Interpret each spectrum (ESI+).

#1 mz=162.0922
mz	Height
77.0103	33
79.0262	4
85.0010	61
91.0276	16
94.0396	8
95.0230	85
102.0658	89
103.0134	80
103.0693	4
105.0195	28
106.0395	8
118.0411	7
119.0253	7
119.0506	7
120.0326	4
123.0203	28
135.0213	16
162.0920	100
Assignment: No confident match or formula. Elutes at 17 s.

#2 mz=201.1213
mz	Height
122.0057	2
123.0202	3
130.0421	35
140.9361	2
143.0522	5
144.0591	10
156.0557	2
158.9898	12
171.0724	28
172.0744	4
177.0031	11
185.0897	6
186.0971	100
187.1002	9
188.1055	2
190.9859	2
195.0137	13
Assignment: Ion formula probably C10H15F2N2+. Elutes at 143 s.
Peak formulas, by exact mass: 171.0724: C8H9F2N2+ | 186.0971: C9H12F2N2+•

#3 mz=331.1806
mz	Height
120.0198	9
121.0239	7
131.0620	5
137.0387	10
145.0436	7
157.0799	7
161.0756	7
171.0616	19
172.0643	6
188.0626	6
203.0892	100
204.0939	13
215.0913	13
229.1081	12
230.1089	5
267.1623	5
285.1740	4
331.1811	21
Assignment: Tentative formulas, best first: C14H27N4O3S+ 0.09. Elutes at 238 s.

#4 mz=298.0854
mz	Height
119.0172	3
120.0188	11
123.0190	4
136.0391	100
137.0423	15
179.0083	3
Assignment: Tentative formulas, best first: C12H16N3O4S+ 0.18. Elutes at 65 s.

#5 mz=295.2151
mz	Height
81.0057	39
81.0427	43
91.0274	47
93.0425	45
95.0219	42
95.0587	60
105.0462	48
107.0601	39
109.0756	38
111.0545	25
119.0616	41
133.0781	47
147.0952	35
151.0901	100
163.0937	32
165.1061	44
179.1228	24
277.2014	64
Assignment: Low-mass fragments fit 109.0756 C6H9N2+, 107.0601 C6H7N2+. Elutes at 311 s.

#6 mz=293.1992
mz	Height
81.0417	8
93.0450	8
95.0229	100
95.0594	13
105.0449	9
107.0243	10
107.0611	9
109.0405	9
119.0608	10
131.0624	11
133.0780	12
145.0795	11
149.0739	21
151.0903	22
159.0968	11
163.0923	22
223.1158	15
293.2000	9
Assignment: Low-mass fragments fit 119.0608 C7H7N2+, 105.0449 C6H5N2+, 93.0450 C5H5N2+. Elutes at 326 s.

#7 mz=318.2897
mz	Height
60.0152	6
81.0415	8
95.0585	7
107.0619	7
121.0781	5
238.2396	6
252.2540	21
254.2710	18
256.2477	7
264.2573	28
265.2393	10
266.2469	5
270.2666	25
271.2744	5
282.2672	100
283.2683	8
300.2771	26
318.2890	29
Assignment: Mass differences fit 2 H2O to 282.2672, 3 H2O to 264.2573. Elutes at 278 s.

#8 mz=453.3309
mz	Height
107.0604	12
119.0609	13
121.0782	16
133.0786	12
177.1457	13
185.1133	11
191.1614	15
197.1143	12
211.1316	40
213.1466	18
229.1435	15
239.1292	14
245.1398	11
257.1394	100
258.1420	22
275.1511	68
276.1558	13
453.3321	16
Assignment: Low-mass fragments fit 107.0604 C6H7N2+. Elutes at 293 s.

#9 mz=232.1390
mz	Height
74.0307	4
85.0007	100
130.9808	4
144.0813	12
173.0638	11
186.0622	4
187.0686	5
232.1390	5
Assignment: Mass differences fit C3H9N to 173.0638. Elutes at 45 s.

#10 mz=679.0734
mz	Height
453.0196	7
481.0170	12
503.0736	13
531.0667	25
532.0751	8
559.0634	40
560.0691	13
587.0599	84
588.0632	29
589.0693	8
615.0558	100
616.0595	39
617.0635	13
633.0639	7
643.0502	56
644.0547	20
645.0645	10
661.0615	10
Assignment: C35H19O15+; most likely C35H18O15 as [M+H]+. No structure assigned. Elutes at 211 s.
Chance of each structure for C35H18O15 [M+H]+: Norbadione A, O=C(O)C(=C1OC(=O)C(c2cc3c4c(c(O)cc(C5=C(O)C(=C(C(=O)O)c6ccc(O)cc6)OC5=O)c4c2)OC3=O)=C1O)c1ccc(O)cc1: 0.07 | O=C(O)C(=C1OC(=O)C(c2cc3c4c(c(O)c(C5=C(O)C(=C(C(=O)O)c6ccc(O)cc6)OC5=O)cc4c2)OC3=O)=C1O)c1ccc(O)cc1: 0.03 | something else: 0.90

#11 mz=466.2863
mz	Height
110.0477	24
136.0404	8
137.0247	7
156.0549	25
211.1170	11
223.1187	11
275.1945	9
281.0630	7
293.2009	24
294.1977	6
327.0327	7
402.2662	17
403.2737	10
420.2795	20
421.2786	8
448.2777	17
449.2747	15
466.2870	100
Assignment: Mass differences fit CH2O2 to 420.2795. Low-mass fragments fit 156.0549 C9H6N3+. Elutes at 220 s.

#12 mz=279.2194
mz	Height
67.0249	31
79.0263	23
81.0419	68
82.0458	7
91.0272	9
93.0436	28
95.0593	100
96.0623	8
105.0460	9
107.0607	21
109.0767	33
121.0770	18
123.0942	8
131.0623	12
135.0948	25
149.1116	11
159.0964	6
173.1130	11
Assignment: Low-mass fragments fit 109.0767 C6H9N2+, 107.0607 C6H7N2+. Elutes at 303 s.

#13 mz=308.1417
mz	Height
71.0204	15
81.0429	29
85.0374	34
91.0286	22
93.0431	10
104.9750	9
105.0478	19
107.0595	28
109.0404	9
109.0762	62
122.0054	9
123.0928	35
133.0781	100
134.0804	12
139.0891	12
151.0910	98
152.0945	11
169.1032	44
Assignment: Low-mass fragments fit 109.0762 C6H9N2+, 107.0595 C6H7N2+, 91.0286 C5H3N2+. Elutes at 158 s.

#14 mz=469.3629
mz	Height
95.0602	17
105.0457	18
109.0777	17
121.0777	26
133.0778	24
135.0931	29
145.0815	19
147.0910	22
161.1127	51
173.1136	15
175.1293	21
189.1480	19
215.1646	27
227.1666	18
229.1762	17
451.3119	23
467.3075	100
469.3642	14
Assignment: Low-mass fragments fit 147.0910 C9H11N2+, 95.0602 C5H7N2+. Elutes at 329 s.

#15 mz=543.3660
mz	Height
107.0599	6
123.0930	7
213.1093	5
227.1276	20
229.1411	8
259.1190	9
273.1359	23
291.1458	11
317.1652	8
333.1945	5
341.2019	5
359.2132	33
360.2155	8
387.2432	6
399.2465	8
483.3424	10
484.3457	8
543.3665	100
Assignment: Mass differences fit C2H4O2 to 483.3424. Low-mass fragments fit 107.0599 C6H7N2+. Elutes at 323 s.

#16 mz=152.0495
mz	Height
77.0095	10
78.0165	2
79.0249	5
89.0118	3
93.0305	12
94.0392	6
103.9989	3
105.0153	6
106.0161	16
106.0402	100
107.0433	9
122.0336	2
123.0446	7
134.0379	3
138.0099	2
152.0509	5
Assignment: No confident match or formula. Elutes at 43 s.

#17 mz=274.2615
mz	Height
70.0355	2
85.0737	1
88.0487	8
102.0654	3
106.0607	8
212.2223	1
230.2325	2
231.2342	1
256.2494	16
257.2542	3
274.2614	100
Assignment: Mass differences fit H2O to 256.2494. Elutes at 252 s.

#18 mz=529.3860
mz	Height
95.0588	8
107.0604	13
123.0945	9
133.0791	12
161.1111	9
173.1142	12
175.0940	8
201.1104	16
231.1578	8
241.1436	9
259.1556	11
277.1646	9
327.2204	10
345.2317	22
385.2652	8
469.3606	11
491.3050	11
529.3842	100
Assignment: Low-mass fragments fit 107.0604 C6H7N2+. Elutes at 336 s.

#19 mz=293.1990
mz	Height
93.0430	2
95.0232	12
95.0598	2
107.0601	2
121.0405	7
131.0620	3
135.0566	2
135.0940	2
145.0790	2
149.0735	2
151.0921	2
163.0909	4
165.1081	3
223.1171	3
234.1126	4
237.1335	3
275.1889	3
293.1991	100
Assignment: Mass differences fit H2O to 275.1889. Low-mass fragments fit 107.0601 C6H7N2+, 95.0598 C5H7N2+. Elutes at 290 s.

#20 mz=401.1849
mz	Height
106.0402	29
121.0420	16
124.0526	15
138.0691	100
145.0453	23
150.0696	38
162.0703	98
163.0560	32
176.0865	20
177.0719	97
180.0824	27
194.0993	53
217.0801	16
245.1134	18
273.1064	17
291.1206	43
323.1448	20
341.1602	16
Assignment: No annotation. Elutes at 108 s.

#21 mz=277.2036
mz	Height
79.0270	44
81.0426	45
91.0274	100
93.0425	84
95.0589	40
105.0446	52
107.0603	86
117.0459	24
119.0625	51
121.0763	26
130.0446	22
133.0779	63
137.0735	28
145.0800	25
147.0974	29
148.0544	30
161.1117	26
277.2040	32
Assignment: Low-mass fragments fit 121.0763 C7H9N2+, 107.0603 C6H7N2+, 105.0446 C6H5N2+. Elutes at 262 s.

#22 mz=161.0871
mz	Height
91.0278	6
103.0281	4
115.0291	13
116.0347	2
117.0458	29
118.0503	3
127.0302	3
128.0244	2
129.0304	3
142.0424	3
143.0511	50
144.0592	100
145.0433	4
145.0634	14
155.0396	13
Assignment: Likely calcium adduct ion: CaC6H17O2+. Elutes at 79 s.

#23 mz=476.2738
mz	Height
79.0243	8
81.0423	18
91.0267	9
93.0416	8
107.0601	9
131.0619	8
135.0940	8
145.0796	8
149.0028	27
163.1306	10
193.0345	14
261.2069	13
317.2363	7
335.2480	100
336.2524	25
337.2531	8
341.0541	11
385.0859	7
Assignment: Low-mass fragments fit 107.0601 C6H7N2+. Elutes at 249 s.

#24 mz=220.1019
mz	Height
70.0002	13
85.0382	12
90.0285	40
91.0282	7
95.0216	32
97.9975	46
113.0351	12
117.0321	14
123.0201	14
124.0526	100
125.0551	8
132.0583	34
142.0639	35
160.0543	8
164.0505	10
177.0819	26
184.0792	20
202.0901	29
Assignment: Mass differences fit H2O to 202.0901, 2 H2O to 184.0792. Elutes at 36 s.

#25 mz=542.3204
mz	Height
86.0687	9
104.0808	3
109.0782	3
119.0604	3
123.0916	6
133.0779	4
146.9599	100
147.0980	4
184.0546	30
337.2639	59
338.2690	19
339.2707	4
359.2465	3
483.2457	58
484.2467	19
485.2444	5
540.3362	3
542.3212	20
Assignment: Mass differences fit C3H9N to 483.2457. Low-mass fragments fit 123.0916 C7H11N2+. Elutes at 288 s.

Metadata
Organism: Pisolithus arhizus
Instrument: impact HD
Run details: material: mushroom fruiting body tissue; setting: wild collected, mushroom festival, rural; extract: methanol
Dataset: Mount Pisgah Mushrooms 2019 Samples
MassIVE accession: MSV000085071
